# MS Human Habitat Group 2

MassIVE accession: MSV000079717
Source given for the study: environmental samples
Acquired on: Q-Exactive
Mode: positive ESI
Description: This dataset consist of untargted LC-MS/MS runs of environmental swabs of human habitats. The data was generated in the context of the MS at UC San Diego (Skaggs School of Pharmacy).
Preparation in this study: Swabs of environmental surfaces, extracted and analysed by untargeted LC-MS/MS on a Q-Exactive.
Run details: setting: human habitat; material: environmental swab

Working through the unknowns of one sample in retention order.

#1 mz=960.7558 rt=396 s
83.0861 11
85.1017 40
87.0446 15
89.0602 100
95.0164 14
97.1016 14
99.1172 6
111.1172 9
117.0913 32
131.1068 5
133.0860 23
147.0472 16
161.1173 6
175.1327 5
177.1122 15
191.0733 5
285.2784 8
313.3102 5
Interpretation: Tentative composition C50H106NO15+.
Peak assignments: m/z 83.0861 C6H11+ | m/z 85.1017 C6H13+ | m/z 87.0446 C4H7O2+ | m/z 89.0602 C4H9O2+ | m/z 97.1016 C7H13+ | m/z 99.1172 C7H15+ | m/z 111.1172 C8H15+ | m/z 117.0913 C6H13O2+ | m/z 131.1068 C7H15O2+ | m/z 161.1173 C8H17O3+ | m/z 175.1327 C9H19O3+ | m/z 285.2784 C18H37O2+ | m/z 313.3102 C20H41O2+

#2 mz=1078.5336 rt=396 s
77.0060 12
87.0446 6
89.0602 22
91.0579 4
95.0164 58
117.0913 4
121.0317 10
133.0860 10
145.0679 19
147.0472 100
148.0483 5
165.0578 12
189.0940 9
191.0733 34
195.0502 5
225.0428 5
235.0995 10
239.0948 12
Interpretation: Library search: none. No confident formula. Low-mass fragments fit 89.0602 C4H9O2+, 87.0446 C4H7O2+. Possible markers: 89.0602 (polyethylene glycol unit).

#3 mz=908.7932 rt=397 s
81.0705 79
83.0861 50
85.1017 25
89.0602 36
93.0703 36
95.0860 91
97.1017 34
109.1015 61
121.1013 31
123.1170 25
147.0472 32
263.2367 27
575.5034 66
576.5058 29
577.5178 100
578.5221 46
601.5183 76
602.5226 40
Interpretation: Tentative composition C55H106NO8+.
Peak assignments: m/z 81.0705 C6H9+ | m/z 83.0861 C6H11+ | m/z 85.1017 C6H13+ | m/z 93.0703 C7H9+ | m/z 95.0860 C7H11+ | m/z 97.1017 C7H13+ | m/z 109.1015 C8H13+ | m/z 121.1013 C9H13+ | m/z 123.1170 C9H15+ | m/z 263.2367 C18H31O+ | m/z 575.5034 C37H67O4+ | m/z 577.5178 C37H69O4+

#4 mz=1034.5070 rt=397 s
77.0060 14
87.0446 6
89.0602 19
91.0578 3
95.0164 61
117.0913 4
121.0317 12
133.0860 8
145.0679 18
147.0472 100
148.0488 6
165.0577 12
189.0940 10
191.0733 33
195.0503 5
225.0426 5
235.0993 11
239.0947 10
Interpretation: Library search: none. No confident formula. Low-mass fragments fit 89.0602 C4H9O2+, 87.0446 C4H7O2+. Possible markers: 89.0602 (polyethylene glycol unit).

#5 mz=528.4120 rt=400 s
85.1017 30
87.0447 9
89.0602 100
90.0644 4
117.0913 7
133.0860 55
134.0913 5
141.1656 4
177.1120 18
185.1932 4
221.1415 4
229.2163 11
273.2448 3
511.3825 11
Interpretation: [M+NH4]+ of C26H54O9; a weak lead is CCCCCCCCCCOCCOCCOCCOCCOCCOCCOCCOCCO or something close to it. Class: Organooxygen compounds.
Ranked candidates for C26H54O9 [M+NH4]+: CCCCCCCCCCOCCOCCOCCOCCOCCOCCOCCOCCO: 0.40 | something else: 0.60
Peak assignments: m/z 85.1017 C6H13+ | m/z 87.0447 C4H7O2+ | m/z 89.0602 C4H9O2+ | m/z 117.0913 C6H13O2+ | m/z 229.2163 C14H29O2+ | m/z 511.3825 C26H55O9+ (loss of NH3)

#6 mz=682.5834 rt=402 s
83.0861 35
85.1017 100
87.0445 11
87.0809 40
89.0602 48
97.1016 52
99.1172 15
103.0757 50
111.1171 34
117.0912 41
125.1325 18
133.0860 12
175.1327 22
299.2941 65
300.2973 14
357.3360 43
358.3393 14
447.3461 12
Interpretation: Tentative composition C37H80NO9+.
Peak assignments: m/z 83.0861 C6H11+ | m/z 85.1017 C6H13+ | m/z 87.0445 C4H7O2+ | m/z 87.0809 C5H11O+ | m/z 97.1016 C7H13+ | m/z 99.1172 C7H15+ | m/z 103.0757 C5H11O2+ | m/z 111.1171 C8H15+ | m/z 117.0912 C6H13O2+ | m/z 125.1325 C9H17+ | m/z 175.1327 C9H19O3+ | m/z 299.2941 C19H39O2+ | m/z 357.3360 C22H45O3+

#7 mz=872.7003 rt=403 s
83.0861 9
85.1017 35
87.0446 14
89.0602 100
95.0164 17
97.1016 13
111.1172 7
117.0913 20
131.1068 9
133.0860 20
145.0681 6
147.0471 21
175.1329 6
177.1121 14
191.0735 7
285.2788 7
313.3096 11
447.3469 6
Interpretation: C46H98NO13+; most likely C46H94O13 as [M+NH4]+. No structure assigned.
Ranked candidates for C46H94O13 [M+NH4]+: CCCCCCCCCCCCCCCCOCCOCCOCCOCCOCCOCCOCCOCCOCCOCCOCCOCCOCCCCCC: 0.08 | CCCCCCCCCCCCCCCCOCC(C)OCC(C)OCC(C)OCC(C)OCC(C)OCC(C)OCCOCCOCCOCCOCCOCCO (in silico): 0.04 | something else: 0.88
Peak assignments: m/z 83.0861 C6H11+ | m/z 85.1017 C6H13+ | m/z 87.0446 C4H7O2+ | m/z 97.1016 C7H13+ | m/z 111.1172 C8H15+ | m/z 117.0913 C6H13O2+ | m/z 131.1068 C7H15O2+ | m/z 175.1329 C9H19O3+ | m/z 285.2788 C18H37O2+ | m/z 313.3096 C20H41O2+ | m/z 447.3469 C28H47O4+

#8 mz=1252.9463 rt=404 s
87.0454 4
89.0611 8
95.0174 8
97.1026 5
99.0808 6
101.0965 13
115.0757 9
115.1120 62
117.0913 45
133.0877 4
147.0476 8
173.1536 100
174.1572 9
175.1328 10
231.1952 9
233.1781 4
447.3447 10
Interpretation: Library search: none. No confident formula. Low-mass fragments fit 117.0913 C6H13O2+, 115.1120 C7H15O+, 115.0757 C6H11O2+, 101.0965 C6H13O+, 99.0808 C6H11O+.

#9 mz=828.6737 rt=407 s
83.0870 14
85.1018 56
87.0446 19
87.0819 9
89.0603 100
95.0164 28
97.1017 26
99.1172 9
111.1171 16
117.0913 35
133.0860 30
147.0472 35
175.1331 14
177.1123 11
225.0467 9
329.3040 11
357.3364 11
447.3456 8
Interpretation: Tentative composition C44H94NO12+. This scan alone may not settle the call.
Peak assignments: m/z 85.1018 C6H13+ | m/z 87.0446 C4H7O2+ | m/z 97.1017 C7H13+ | m/z 99.1172 C7H15+ | m/z 111.1171 C8H15+ | m/z 117.0913 C6H13O2+ | m/z 175.1331 C9H19O3+ | m/z 329.3040 C20H41O3+ | m/z 357.3364 C22H45O3+ | m/z 447.3456 C28H47O4+

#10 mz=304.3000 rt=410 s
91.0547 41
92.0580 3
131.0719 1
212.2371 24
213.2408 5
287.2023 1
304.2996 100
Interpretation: [M]+ of C21H38N: Benzododecinium, CCCCCCCCCCCC[N+](C)(C)Cc1ccccc1, or an isomer much like it. This scan alone may not settle the call.
Ranked candidates for C21H38N [M]+: Benzododecinium, CCCCCCCCCCCC[N+](C)(C)Cc1ccccc1: 0.90 | something else: 0.10
Peak assignments: m/z 91.0547 C7H7+ | m/z 212.2371 C14H30N+ (loss of C7H8) | m/z 304.2996 C21H38N+ precursor

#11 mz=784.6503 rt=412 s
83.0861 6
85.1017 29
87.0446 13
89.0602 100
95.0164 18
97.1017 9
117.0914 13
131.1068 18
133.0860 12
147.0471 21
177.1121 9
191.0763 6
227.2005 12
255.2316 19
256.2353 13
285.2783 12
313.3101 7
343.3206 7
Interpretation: C42H90NO11+; most likely C42H86O11 as [M+NH4]+. No structure assigned. Class: Organooxygen compounds.
Peak assignments: m/z 83.0861 C6H11+ | m/z 85.1017 C6H13+ | m/z 87.0446 C4H7O2+ | m/z 97.1017 C7H13+ | m/z 117.0914 C6H13O2+ | m/z 131.1068 C7H15O2+ | m/z 227.2005 C14H27O2+ | m/z 255.2316 C16H31O2+ | m/z 285.2783 C18H37O2+ | m/z 313.3101 C20H41O2+ | m/z 343.3206 C21H43O3+

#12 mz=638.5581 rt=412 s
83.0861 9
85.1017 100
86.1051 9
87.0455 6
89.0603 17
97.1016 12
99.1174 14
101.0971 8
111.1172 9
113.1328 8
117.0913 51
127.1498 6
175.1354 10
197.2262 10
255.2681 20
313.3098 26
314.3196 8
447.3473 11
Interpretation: C35H76NO8+; most likely C35H72O8 as [M+NH4]+. No structure assigned.
Ranked candidates for C35H72O8 [M+NH4]+: CCCCCCCCCCCCCCOCC(C)OCC(C)OCC(C)OCC(C)OCC(C)OCC(C)OCC(C)O (in silico): 0.18 | something else: 0.82
Peak assignments: m/z 83.0861 C6H11+ | m/z 85.1017 C6H13+ | m/z 97.1016 C7H13+ | m/z 99.1174 C7H15+ | m/z 101.0971 C6H13O+ | m/z 111.1172 C8H15+ | m/z 113.1328 C8H17+ | m/z 117.0913 C6H13O2+ | m/z 175.1354 C12H17N+• | m/z 197.2262 C14H29+ | m/z 255.2681 C17H35O+ | m/z 313.3098 C20H41O2+

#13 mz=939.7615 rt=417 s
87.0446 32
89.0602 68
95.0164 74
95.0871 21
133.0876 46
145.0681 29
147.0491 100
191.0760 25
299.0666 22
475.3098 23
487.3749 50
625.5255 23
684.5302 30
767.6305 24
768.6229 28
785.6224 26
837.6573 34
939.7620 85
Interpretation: Tentative composition C57H104NaO8+. This scan alone may not settle the call.

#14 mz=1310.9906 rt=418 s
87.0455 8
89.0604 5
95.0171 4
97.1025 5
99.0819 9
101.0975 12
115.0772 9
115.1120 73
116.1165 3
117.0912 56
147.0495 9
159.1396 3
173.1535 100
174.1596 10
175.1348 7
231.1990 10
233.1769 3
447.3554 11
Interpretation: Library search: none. No confident formula. Low-mass fragments fit 117.0912 C6H13O2+, 115.1120 C7H15O+, 89.0604 C4H9O2+.

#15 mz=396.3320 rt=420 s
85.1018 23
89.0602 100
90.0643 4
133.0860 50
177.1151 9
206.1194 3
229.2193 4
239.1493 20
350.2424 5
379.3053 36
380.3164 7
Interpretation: [M+NH4]+ of C20H42O6; a weak lead is 2-[2-[2-[2-(2-decoxyethoxy)ethoxy]ethoxy]ethoxy]ethanol, CCCCCCCCCCOCCOCCOCCOCCOCCO or something close to it.
Ranked candidates for C20H42O6 [M+NH4]+: 2-[2-[2-[2-(2-decoxyethoxy)ethoxy]ethoxy]ethoxy]ethanol, CCCCCCCCCCOCCOCCOCCOCCOCCO: 0.31 | CCCCC(C)CCCCOCCOCCOCCOCCOCCO: 0.06 | CCCCCCC(C)CCOCCOCCOCCOCCOCCO: 0.05 | CC(C)CCCCCCCOCCOCCOCCOCCOCCO: 0.04 | CCCCCC(C)CCCOCCOCCOCCOCCOCCO: 0.04 | something else: 0.50
Peak assignments: m/z 85.1018 C6H13+ | m/z 89.0602 C4H9O2+ | m/z 239.1493 C10H23O6+ | m/z 379.3053 C20H43O6+ (loss of NH3)

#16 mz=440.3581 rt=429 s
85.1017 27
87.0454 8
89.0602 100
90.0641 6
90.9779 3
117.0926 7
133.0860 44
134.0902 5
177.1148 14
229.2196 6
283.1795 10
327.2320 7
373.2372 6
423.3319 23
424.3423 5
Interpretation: [M+NH4]+ of C22H46O7; a weak lead is CCCCCCCCCCOCCOCCOCCOCCOCCOCCO or something close to it.
Ranked candidates for C22H46O7 [M+NH4]+: CCCCCCCCCCOCCOCCOCCOCCOCCOCCO: 0.32 | CC(C)CCCCCCCOCCOCCOCCOCCOCCOCCO: 0.06 | something else: 0.62
Peak assignments: m/z 85.1017 C6H13+ | m/z 89.0602 C4H9O2+ | m/z 423.3319 C22H47O7+ (loss of NH3)

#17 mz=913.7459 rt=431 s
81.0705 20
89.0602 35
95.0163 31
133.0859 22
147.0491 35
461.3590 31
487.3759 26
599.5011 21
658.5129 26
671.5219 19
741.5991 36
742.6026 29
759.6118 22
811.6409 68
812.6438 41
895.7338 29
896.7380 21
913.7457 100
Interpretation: C55H102NaO8+; most likely C55H102O8 as [M+Na]+. No structure assigned. This scan alone may not settle the call.
Peak assignments: m/z 81.0705 C6H9+ | m/z 461.3590 C27H50NaO4+ | m/z 487.3759 C29H52NaO4+ | m/z 599.5011 C37H68NaO4+ | m/z 658.5129 C39H71NaO6+• | m/z 671.5219 C40H72NaO6+ | m/z 741.5991 C45H82NaO6+ | m/z 811.6409 C49H88NaO7+ | m/z 895.7338 C55H100NaO7+ (loss of H2O) | m/z 913.7457 C55H102NaO8+ precursor

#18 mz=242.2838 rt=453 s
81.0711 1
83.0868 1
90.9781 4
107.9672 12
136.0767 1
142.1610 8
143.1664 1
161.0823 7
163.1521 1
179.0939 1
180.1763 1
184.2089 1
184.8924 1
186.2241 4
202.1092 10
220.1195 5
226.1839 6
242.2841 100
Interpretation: Ion formula C16H36N+; adduct and structure open.

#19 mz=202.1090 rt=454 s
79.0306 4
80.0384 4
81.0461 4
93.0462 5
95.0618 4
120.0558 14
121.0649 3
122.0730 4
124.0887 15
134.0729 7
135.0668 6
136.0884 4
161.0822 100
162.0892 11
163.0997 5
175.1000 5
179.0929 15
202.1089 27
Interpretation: Tentative composition C10H12N5+. Another ion of the same compound would help confirm this.
Peak assignments: m/z 120.0558 C6H6N3+ (loss of C4H6N2) | m/z 135.0668 C6H7N4+ (loss of C4H5N) | m/z 161.0822 C8H9N4+ (loss of C2H3N) | m/z 162.0892 C8H10N4+• | m/z 202.1089 C10H12N5+ precursor

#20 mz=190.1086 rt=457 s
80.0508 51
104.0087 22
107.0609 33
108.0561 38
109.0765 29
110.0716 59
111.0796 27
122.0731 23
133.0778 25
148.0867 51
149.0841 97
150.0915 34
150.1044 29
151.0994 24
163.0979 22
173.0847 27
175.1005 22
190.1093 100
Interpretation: Ion formula C9H12N5+; adduct and structure open. This scan alone may not settle the call.

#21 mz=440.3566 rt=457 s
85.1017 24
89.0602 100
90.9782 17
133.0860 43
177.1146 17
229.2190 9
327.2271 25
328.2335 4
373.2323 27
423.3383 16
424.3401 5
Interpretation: C22H50NO7+; most likely C22H46O7 as [M+NH4]+. No structure assigned. Class: Organooxygen compounds.
Ranked candidates for C22H46O7 [M+NH4]+: CCCCCCCCCCOCCOCCOCCOCCOCCOCCO: 0.32 | CC(C)CCCCCCCOCCOCCOCCOCCOCCOCCO: 0.04 | something else: 0.64
Peak assignments: m/z 85.1017 C6H13+ | m/z 89.0602 C4H9O2+

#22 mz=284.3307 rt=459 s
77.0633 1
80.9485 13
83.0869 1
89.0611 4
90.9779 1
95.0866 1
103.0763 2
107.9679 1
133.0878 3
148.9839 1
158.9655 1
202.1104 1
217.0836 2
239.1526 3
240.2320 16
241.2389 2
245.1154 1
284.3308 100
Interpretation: Likely inorganic or metal-containing ion. This scan alone may not settle the call.

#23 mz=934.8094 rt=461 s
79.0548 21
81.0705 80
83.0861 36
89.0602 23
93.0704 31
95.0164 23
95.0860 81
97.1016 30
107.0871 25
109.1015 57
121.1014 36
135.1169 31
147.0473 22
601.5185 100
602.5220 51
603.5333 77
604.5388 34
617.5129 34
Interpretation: C57H108NO8+; most likely C57H104O8 as [M+NH4]+. No structure assigned.
Peak assignments: m/z 79.0548 C6H7+ | m/z 81.0705 C6H9+ | m/z 83.0861 C6H11+ | m/z 93.0704 C7H9+ | m/z 95.0860 C7H11+ | m/z 97.1016 C7H13+ | m/z 109.1015 C8H13+ | m/z 121.1014 C9H13+ | m/z 135.1169 C10H15+ | m/z 601.5185 C39H69O4+ | m/z 603.5333 C39H71O4+ | m/z 617.5129 C39H69O5+

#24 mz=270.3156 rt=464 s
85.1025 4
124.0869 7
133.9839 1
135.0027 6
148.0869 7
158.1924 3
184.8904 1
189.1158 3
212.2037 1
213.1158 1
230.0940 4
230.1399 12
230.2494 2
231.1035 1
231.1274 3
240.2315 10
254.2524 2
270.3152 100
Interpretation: Tentative composition C18H40N+.

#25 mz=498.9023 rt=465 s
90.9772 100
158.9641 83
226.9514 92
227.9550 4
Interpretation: Probably not a sample metabolite as such: salt cluster ion, C7H3O10F6Na6+.
